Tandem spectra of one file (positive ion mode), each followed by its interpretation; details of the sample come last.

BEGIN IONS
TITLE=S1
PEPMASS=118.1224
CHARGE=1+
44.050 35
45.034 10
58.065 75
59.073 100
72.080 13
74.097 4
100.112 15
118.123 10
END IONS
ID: [M+H]+ of C6H15NO, probably N,N-Diethylethanolamine, CCN(CC)CCO. Estimated probability 0.80.
Peaks:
- 44.050: C2H6N+ (loss of C4H10O)
- 45.034: C2H5O+ (loss of C4H11N)
- 58.065: C3H8N+ (loss of C3H8O)
- 72.080: C4H10N+ (loss of C2H6O)
- 74.097: C4H12N+ (loss of C2H4O)
- 100.112: C6H14N+ (loss of H2O)
- 118.123: C6H16NO+ precursor
Candidates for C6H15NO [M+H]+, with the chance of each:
- N,N-Diethylethanolamine, CCN(CC)CCO 0.80
- not listed 0.20

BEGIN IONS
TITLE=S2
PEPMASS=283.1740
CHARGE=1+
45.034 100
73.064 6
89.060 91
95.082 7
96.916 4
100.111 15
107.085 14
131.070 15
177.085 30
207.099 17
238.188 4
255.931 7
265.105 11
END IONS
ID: By mass alone: 107.085 C8H11+, 100.111 C6H14N+, 89.060 C4H9O2+, 45.034 C2H5O+.

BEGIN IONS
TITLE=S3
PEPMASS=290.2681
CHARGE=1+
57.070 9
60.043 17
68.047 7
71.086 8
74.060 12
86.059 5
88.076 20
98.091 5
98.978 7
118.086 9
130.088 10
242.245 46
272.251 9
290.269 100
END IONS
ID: The ion is C16H36NO3+.

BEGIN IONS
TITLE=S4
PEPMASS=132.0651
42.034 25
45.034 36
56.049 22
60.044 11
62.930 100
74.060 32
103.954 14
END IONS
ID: Likely formula C5H9NO3 ([M+H]+, ion C5H10NO3+). Estimated probability 0.93.
Peaks:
- 42.034: C2H4N+ (loss of C3H6O3)
- 45.034: C2H5O+ (loss of C3H5NO2)
- 56.049: C3H6N+ (loss of C2H4O3)
- 60.044: C2H6NO+ (loss of C3H4O2)
- 74.060: C3H8NO+ (loss of C2H2O2)
Candidates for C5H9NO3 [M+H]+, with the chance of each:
- 3-(2-hydroxyethyl)-1,3-oxazolidin-5-one, O=C1CN(CCO)CO1 0.17
- 3-(2-hydroxyethyl)-1,3-oxazolidin-4-one, O=C1COCN1CCO 0.05
- not listed 0.78

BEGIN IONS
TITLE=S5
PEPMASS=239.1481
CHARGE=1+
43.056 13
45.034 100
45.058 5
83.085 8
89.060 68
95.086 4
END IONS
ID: [M+H]+ of C10H22O6, probably pentaethylene glycol, OCCOCCOCCOCCOCCO. Estimated probability 0.75.
Peaks:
- 45.034: C2H5O+
- 83.085: C6H11+
- 89.060: C4H9O2+ from *CCOCCO
- 95.086: C7H11+
Candidates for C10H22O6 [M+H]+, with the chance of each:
- pentaethylene glycol, OCCOCCOCCOCCOCCO 0.75
- not listed 0.25

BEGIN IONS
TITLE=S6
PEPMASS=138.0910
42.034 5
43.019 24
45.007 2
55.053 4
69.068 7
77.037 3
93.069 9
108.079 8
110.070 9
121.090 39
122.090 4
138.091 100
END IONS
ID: The ion is C8H12NO+. This scan alone may not settle the call.

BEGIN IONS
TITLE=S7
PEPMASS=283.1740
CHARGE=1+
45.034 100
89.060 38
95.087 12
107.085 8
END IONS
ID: [M+H]+ of C12H26O7, probably Hexaethylene glycol, OCCOCCOCCOCCOCCOCCO. Class: Organooxygen compounds. Estimated probability 0.73.
Peaks:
- 45.034: C2H5O+
- 89.060: C4H9O2+ from *CCOCCO
- 107.085: C8H11+
Candidates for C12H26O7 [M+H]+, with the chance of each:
- Hexaethylene glycol, OCCOCCOCCOCCOCCOCCO 0.73
- not listed 0.27

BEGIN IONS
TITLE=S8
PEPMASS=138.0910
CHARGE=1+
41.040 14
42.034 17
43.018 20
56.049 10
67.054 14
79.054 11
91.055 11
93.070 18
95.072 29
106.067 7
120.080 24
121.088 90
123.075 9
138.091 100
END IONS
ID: Likely formula C8H11NO ([M+H]+, ion C8H12NO+). Estimated probability 0.72.
Peaks:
- 42.034: C2H4N+ (loss of C6H8O)
- 43.018: C2H3O+ (loss of C6H9N)
- 56.049: C3H6N+ (loss of C5H6O)
- 67.054: C5H7+ (loss of C3H5NO)
- 79.054: C6H7+ (loss of C2H5NO)
- 93.070: C7H9+ (loss of CH3NO)
- 120.080: C8H10N+ (loss of H2O)
- 121.088: C8H11N+•
- 138.091: C8H12NO+ precursor
Candidates, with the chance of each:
- 2,4,6-Trimethylpyridine 1-oxide, Cc1cc(C)[n+]([O-])c(C)c1 as [M+H]+ 0.25
- 1-hydroxy-2,4,5-trimethylpyridin-1-ium, Cc1cc(C)[n+](O)cc1C as [M]+ 0.13
- 1-hydroxy-2,3,6-trimethylpyridin-1-ium, Cc1ccc(C)[n+](O)c1C as [M]+ 0.09
- 1-hydroxy-2,3,4-trimethylpyridin-1-ium, Cc1cc[n+](O)c(C)c1C as [M]+ 0.07
- 2,3,5-trimethyl-1-oxidopyridin-1-ium, Cc1cc(C)c(C)[n+]([O-])c1 as [M+H]+ 0.04
- not listed 0.42

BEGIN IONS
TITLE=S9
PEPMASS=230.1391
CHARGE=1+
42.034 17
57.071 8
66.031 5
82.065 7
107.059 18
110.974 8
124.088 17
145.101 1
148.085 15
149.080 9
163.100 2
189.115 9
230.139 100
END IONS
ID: Best ion formula, uncertain: C12H16N5+. The call may need more than this one scan.

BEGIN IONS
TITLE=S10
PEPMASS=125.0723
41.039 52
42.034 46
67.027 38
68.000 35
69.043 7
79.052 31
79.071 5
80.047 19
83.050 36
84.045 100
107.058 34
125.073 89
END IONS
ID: By mass alone: 84.045 C4H6NO+, 83.050 C5H7O+, 42.034 C2H4N+, 41.039 C3H5+.

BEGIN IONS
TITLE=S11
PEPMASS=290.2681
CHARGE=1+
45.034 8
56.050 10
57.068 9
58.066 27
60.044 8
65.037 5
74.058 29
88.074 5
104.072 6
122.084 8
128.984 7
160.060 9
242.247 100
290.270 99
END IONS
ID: Likely formula C16H35NO3 ([M+H]+, ion C16H36NO3+). This scan alone may not settle the call. Estimated probability 0.79.
Peaks:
- 45.034: C2H5O+
- 56.050: C3H6N+
- 58.066: C3H8N+
- 60.044: C2H6NO+
- 242.247: C15H32NO+ (loss of CH4O2)
- 290.270: C16H36NO3+ precursor
Candidates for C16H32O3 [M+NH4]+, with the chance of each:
- 16-hydroxypalmitic acid, O=C(O)CCCCCCCCCCCCCCCO 0.10
- hydroxyhexadecanoate, CCCCCCCCCCCCCCC(O)C(=O)O 0.06
- not listed 0.84

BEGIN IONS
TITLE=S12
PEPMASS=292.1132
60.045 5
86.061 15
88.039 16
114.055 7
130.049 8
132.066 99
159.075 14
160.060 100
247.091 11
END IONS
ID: [M+H]+ of C10H17N3O7; best candidate, uncertain: NC(=O)CN(CCN(CC(=O)O)CC(=O)O)CC(=O)O. Estimated probability 0.69.
Peaks:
- 60.045: C2H6NO+
- 86.061: C4H8NO+
- 88.039: C3H6NO2+
- 114.055: C5H8NO2+
- 130.049: C5H8NO3+
- 132.066: C5H10NO3+
- 160.060: C6H10NO4+
- 247.091: C9H15N2O6+ (loss of CH3NO)
Candidates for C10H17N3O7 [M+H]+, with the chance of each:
- NC(=O)CN(CCN(CC(=O)O)CC(=O)O)CC(=O)O 0.69
- not listed 0.31

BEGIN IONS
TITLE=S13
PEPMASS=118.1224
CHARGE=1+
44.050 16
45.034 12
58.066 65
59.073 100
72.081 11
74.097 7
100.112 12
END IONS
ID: [M+H]+ of C6H15NO, probably N,N-Diethylethanolamine, CCN(CC)CCO. Class: Organonitrogen compounds. Estimated probability 0.80.
Peaks:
- 44.050: C2H6N+ (loss of C4H10O)
- 45.034: C2H5O+ (loss of C4H11N)
- 58.066: C3H8N+ (loss of C3H8O)
- 72.081: C4H10N+ (loss of C2H6O)
- 74.097: C4H12N+ (loss of C2H4O)
- 100.112: C6H14N+ (loss of H2O)
Candidates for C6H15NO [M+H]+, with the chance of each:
- N,N-Diethylethanolamine, CCN(CC)CCO 0.80
- not listed 0.20

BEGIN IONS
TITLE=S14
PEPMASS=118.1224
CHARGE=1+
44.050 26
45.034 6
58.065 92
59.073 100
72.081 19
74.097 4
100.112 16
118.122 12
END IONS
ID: [M+H]+ of C6H15NO, probably N,N-Diethylethanolamine, CCN(CC)CCO. Estimated probability 0.80.
Peaks:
- 44.050: C2H6N+ (loss of C4H10O)
- 45.034: C2H5O+ (loss of C4H11N)
- 58.065: C3H8N+ (loss of C3H8O)
- 72.081: C4H10N+ (loss of C2H6O)
- 74.097: C4H12N+ (loss of C2H4O)
- 100.112: C6H14N+ (loss of H2O)
- 118.122: C6H16NO+ precursor
Candidates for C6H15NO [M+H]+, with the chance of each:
- N,N-Diethylethanolamine, CCN(CC)CCO 0.80
- not listed 0.20

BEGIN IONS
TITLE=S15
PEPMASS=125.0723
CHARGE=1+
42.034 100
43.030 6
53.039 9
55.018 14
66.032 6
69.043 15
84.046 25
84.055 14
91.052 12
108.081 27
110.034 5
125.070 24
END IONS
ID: By mass alone: 55.018 C3H3O+, 53.039 C4H5+, 42.034 C2H4N+.

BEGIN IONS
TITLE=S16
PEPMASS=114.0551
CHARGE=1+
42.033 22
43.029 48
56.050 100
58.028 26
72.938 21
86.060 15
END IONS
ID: Likely formula C5H7NO2 ([M+H]+, ion C5H8NO2+). Estimated probability 0.81.
Peaks:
- 42.033: C2H4N+ (loss of C3H4O2)
- 56.050: C3H6N+ (loss of C2H2O2)
- 58.028: C2H4NO+ (loss of C3H4O)
- 86.060: C4H8NO+ (loss of CO)
Candidates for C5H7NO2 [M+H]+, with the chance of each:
- N-Methylsuccinimide, CN1C(=O)CCC1=O 0.33
- 2-ethylidene-1,3-oxazolidin-4-one, CC=C1NC(=O)CO1 0.03
- not listed 0.64

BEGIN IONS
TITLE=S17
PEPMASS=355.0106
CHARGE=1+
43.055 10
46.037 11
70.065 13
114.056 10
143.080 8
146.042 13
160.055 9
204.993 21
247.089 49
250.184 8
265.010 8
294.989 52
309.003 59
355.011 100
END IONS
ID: Precursor loses C2H4O2 to 294.989. By mass alone: 114.056 C5H8NO2+, 70.065 C4H8N+.

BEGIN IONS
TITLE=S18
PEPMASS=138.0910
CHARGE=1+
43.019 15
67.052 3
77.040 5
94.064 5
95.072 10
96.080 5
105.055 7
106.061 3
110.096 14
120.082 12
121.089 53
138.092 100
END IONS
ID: Best ion formula, uncertain: C8H12NO+. The call may need more than this one scan. Estimated probability 0.77.
Peaks:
- 94.064: C6H8N+ (loss of C2H4O)
- 96.080: C6H10N+ (loss of C2H2O)
- 110.096: C7H12N+ (loss of CO)
- 121.089: C8H11N+•
- 138.092: C8H12NO+ precursor
Candidates, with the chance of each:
- 2,4,6-Trimethylpyridine 1-oxide, Cc1cc(C)[n+]([O-])c(C)c1 as [M+H]+ 0.06
- 1-hydroxy-2,4,5-trimethylpyridin-1-ium, Cc1cc(C)[n+](O)cc1C as [M]+ 0.03
- 1-hydroxy-2,3,6-trimethylpyridin-1-ium, Cc1ccc(C)[n+](O)c1C as [M]+ 0.03
- not listed 0.88

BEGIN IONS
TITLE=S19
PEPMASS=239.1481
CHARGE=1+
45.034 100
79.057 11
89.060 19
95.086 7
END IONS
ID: [M+H]+ of C10H22O6, probably pentaethylene glycol, OCCOCCOCCOCCOCCO. Estimated probability 0.76.
Peaks:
- 45.034: C2H5O+
- 89.060: C4H9O2+ from *CCOCCO
- 95.086: C7H11+
Candidates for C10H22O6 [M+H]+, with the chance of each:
- pentaethylene glycol, OCCOCCOCCOCCOCCO 0.76
- not listed 0.24

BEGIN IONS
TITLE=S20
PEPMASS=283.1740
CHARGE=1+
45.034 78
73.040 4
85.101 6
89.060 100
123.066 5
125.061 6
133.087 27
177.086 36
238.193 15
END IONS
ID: By mass alone: 89.060 C4H9O2+, 85.101 C6H13+, 45.034 C2H5O+.

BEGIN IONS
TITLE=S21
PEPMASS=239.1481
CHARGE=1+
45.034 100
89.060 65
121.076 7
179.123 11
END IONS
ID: Candidate ion formulas, none certain: C10H23O6+ (74% of fragment height). If right, neutral C10H22O6, [M+H]+. If C10H23O6+: fragments: 89.060 C4H9O2+, 45.034 C2H5O+.

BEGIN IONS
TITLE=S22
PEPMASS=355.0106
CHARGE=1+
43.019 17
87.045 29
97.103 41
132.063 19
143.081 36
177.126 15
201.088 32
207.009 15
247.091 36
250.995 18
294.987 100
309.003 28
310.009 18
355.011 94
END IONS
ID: By mass alone: 143.081 C6H11N2O2+, 87.045 C4H7O2+, 43.019 C2H3O+.

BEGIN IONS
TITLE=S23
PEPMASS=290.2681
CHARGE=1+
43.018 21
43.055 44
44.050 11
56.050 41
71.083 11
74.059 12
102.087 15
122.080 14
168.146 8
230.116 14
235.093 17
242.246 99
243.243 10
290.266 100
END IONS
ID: Tentatively N,N-bis(2-hydroxyethyl)dodecan-1-amine oxide, CCCCCCCCCCCC[N+]([O-])(CCO)CCO or a related isomer (C16H35NO3, [M+H]+). Estimated probability 0.61.
Peaks:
- 43.018: C2H3O+
- 43.055: C3H7+
- 44.050: C2H6N+
- 56.050: C3H6N+
- 74.059: C3H8NO+
- 122.080: C4H12NO3+
- 242.246: C15H32NO+ (loss of CH4O2)
- 290.266: C16H36NO3+ precursor
Candidates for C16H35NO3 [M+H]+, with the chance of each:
- N,N-bis(2-hydroxyethyl)dodecan-1-amine oxide, CCCCCCCCCCCC[N+]([O-])(CCO)CCO 0.61
- not listed 0.39

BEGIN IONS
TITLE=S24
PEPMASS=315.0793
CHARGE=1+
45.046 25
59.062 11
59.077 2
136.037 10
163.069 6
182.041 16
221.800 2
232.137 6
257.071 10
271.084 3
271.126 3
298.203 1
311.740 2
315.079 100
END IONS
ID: The ion is C10H16N2NaO8+. This ion alone may not settle the call.

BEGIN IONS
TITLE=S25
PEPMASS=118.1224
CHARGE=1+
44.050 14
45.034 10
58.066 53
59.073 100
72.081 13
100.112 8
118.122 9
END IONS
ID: [M+H]+ of C6H15NO, probably N,N-Diethylethanolamine, CCN(CC)CCO. Estimated probability 0.80.
Peaks:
- 44.050: C2H6N+ (loss of C4H10O)
- 45.034: C2H5O+ (loss of C4H11N)
- 58.066: C3H8N+ (loss of C3H8O)
- 72.081: C4H10N+ (loss of C2H6O)
- 100.112: C6H14N+ (loss of H2O)
- 118.122: C6H16NO+ precursor
Candidates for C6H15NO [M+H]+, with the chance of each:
- N,N-Diethylethanolamine, CCN(CC)CCO 0.80
- not listed 0.20

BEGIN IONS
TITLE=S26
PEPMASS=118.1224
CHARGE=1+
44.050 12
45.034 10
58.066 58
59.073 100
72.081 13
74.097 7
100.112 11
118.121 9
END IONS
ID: [M+H]+ of C6H15NO, probably N,N-Diethylethanolamine, CCN(CC)CCO. Class: Organonitrogen compounds. Estimated probability 0.80.
Peaks:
- 44.050: C2H6N+ (loss of C4H10O)
- 45.034: C2H5O+ (loss of C4H11N)
- 58.066: C3H8N+ (loss of C3H8O)
- 72.081: C4H10N+ (loss of C2H6O)
- 74.097: C4H12N+ (loss of C2H4O)
- 100.112: C6H14N+ (loss of H2O)
- 118.121: C6H16NO+ precursor
Candidates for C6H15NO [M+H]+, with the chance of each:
- N,N-Diethylethanolamine, CCN(CC)CCO 0.80
- not listed 0.20

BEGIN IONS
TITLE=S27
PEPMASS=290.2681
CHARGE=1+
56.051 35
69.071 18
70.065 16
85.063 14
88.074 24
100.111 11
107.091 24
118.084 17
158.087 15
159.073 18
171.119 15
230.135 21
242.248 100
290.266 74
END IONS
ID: Likely formula C16H35NO3 ([M+H]+, ion C16H36NO3+).

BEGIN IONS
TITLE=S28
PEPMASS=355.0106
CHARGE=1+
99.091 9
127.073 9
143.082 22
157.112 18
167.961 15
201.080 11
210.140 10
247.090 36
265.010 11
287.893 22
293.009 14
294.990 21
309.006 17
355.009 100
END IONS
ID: Precursor loses CH2O2 to 309.006, C2H4O2 to 294.990. By mass alone: 99.091 C5H11N2+.

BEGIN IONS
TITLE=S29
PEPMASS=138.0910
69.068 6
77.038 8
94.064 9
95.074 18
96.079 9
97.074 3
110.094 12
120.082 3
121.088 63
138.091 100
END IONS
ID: Likely formula C8H11NO ([M+H]+, ion C8H12NO+). Estimated probability 0.74.
Peaks:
- 77.038: C6H5+ (loss of C2H7NO)
- 94.064: C6H8N+ (loss of C2H4O)
- 121.088: C8H11N+•
- 138.091: C8H12NO+ precursor
Candidates, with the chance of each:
- 2,4,6-Trimethylpyridine 1-oxide, Cc1cc(C)[n+]([O-])c(C)c1 as [M+H]+ 0.25
- 1-hydroxy-2,4,5-trimethylpyridin-1-ium, Cc1cc(C)[n+](O)cc1C as [M]+ 0.13
- 1-hydroxy-2,3,6-trimethylpyridin-1-ium, Cc1ccc(C)[n+](O)c1C as [M]+ 0.09
- 1-hydroxy-2,3,4-trimethylpyridin-1-ium, Cc1cc[n+](O)c(C)c1C as [M]+ 0.07
- 2,3,5-trimethyl-1-oxidopyridin-1-ium, Cc1cc(C)c(C)[n+]([O-])c1 as [M+H]+ 0.04
- not listed 0.42

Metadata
Sample origin: Homo sapiens
MS platform: 6545 Q-TOF LC/MS
Study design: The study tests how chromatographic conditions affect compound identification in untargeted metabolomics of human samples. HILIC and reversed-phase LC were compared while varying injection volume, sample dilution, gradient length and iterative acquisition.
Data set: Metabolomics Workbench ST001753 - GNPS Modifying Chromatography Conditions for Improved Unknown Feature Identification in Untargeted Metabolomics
Keywords: GNPS
